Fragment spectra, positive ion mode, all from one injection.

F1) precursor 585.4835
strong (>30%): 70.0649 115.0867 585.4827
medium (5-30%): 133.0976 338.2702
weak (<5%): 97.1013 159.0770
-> Main product ions: 338.2702 C20H36NO3+, 159.0770 C6H11N2O3+, 133.0976 C5H13N2O2+, 115.0867 C5H11N2O+, 70.0649 C4H8N+. Best ion formula, uncertain: C33H65N2O6+. Class: Carboxylic acids and derivatives. Confidence 0.73. Retention time: 17.7 min.

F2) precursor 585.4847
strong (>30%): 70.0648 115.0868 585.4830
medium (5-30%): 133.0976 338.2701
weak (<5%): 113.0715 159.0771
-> Best ion formula, uncertain: C33H65N2O6+. Confidence 0.73. Retention time: 17.8 min.

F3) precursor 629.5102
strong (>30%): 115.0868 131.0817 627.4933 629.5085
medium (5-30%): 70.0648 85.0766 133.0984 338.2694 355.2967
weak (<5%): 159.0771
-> Fragments: 131.0817 C5H11N2O2+, 115.0868 C5H11N2O+. Best ion formula, uncertain: C35H69N2O7+. Confidence 0.51. Retention time: 17.8 min.

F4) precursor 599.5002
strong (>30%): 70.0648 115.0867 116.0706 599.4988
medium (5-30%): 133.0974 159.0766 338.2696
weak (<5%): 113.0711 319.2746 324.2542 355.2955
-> C34H67N2O6+; most likely C34H66N2O6 as [M+H]+. No structure assigned. Class: Carboxylic acids and derivatives. Confidence 0.89. Retention time: 17.8 min.

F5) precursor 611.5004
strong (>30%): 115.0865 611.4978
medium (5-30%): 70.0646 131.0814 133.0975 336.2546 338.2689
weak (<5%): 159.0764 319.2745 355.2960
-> C35H67N2O6+; most likely C35H66N2O6 as [M+H]+. No structure assigned. Class: Carboxylic acids and derivatives. Confidence 0.89. Retention time: 17.8 min.

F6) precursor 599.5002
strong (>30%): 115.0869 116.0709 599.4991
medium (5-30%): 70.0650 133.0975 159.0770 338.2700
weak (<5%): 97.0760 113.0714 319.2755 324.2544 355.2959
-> C34H67N2O6+; most likely C34H66N2O6 as [M+H]+. No structure assigned. Confidence 0.89. Retention time: 17.8 min.

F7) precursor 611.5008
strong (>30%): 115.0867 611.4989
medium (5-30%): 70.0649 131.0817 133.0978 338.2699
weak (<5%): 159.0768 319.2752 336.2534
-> Fragment formulas: 338.2699 C20H36NO3+, 336.2534 C20H34NO3+, 133.0978 C5H13N2O2+, 131.0817 C5H11N2O2+, 115.0867 C5H11N2O+, 70.0649 C4H8N+. C35H67N2O6+; most likely C35H66N2O6 as [M+H]+. No structure assigned. Confidence 0.89. Retention time: 17.8 min.

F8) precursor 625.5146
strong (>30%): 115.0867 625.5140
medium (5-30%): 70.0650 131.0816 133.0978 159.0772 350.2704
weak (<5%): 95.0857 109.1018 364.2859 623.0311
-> C36H69N2O6+; most likely C36H68N2O6 as [M+H]+. No structure assigned. Confidence 0.87. Retention time: 17.9 min.

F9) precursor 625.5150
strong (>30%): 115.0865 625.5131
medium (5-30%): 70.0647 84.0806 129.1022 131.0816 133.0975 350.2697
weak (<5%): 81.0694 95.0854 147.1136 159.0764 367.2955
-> C36H69N2O6+; most likely C36H68N2O6 as [M+H]+. No structure assigned. Confidence 0.89. Retention time: 17.9 min.

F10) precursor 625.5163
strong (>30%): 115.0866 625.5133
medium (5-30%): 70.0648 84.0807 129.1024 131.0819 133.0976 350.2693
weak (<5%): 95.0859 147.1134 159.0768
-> Peaks explained: 350.2693 C21H36NO3+, 133.0976 C5H13N2O2+, 129.1024 C6H13N2O+, 115.0866 C5H11N2O+, 84.0807 C5H10N+, 70.0648 C4H8N+. C36H69N2O6+; most likely C36H68N2O6 as [M+H]+. No structure assigned. Confidence 0.89. Retention time: 17.9 min.

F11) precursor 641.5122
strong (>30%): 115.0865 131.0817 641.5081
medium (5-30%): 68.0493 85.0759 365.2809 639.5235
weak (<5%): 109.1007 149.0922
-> Low-mass fragments fit 115.0865 C5H11N2O+, 85.0759 C4H9N2+, 68.0493 C4H6N+. Candidate ion formulas, none certain: C36H69N2O7+ (92% of fragment height). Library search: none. Retention time: 18.0 min.

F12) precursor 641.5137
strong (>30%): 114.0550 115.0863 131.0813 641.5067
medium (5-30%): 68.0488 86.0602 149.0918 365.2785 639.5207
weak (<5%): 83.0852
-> Low-mass fragments fit 131.0813 C5H11N2O2+, 115.0863 C5H11N2O+, 114.0550 C5H8NO2+. No formula scored well. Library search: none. Retention time: 18.0 min.

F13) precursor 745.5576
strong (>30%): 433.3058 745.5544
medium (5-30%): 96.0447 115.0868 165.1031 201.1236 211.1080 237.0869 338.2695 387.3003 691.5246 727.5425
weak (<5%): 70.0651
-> Precursor loses 3 H2O to 691.5246. Low-mass fragments fit 115.0868 C5H11N2O+, 96.0447 C5H6NO+, 70.0651 C4H8N+. Candidate ion formulas, none certain: C40H77N2O10+ (100% of fragment height). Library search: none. Retention time: 18.0 min.

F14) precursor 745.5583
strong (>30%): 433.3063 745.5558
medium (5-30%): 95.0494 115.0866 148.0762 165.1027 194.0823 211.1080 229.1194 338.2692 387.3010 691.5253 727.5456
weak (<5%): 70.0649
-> Precursor loses H2O to 727.5456, 3 H2O to 691.5253. Tentatively the lipid PE 36:2 (C41H78NO8P, [M+H]+). What was isolated is the M+1 isotope of that ion. Confidence 0.51. Retention time: 18.0 min.

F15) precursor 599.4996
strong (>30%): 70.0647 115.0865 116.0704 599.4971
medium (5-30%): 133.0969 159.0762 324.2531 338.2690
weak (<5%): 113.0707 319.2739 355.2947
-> C34H67N2O6+; most likely C34H66N2O6 as [M+H]+. No structure assigned. Confidence 0.89. Retention time: 18.0 min.

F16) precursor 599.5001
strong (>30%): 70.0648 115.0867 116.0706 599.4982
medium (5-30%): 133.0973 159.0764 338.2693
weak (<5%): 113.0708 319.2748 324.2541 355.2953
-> C34H67N2O6+; most likely C34H66N2O6 as [M+H]+. No structure assigned. Confidence 0.89. Retention time: 18.1 min.

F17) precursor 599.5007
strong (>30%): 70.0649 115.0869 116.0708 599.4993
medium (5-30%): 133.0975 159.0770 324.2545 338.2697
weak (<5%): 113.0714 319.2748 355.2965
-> C34H67N2O6+; most likely C34H66N2O6 as [M+H]+. No structure assigned. Class: Carboxylic acids and derivatives. Confidence 0.89. Retention time: 18.1 min.

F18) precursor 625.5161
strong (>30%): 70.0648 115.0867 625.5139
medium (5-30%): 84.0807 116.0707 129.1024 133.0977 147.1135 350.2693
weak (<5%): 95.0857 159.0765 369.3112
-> C36H69N2O6+; most likely C36H68N2O6 as [M+H]+. No structure assigned. Confidence 0.88. Retention time: 18.1 min.

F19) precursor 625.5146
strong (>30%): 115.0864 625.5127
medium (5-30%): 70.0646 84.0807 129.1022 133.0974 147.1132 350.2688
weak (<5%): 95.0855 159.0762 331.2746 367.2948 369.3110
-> Peaks explained: 115.0864 C5H11N2O+, 84.0807 C5H10N+, 70.0646 C4H8N+. C36H69N2O6+; most likely C36H68N2O6 as [M+H]+. No structure assigned. Class: Carboxylic acids and derivatives. Confidence 0.89. Retention time: 18.1 min.

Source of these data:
Sample origin: Tenacibaculum
MS platform: impact II
Extract: Wet
Strain: Cn-5-34
Medium: agar
Title: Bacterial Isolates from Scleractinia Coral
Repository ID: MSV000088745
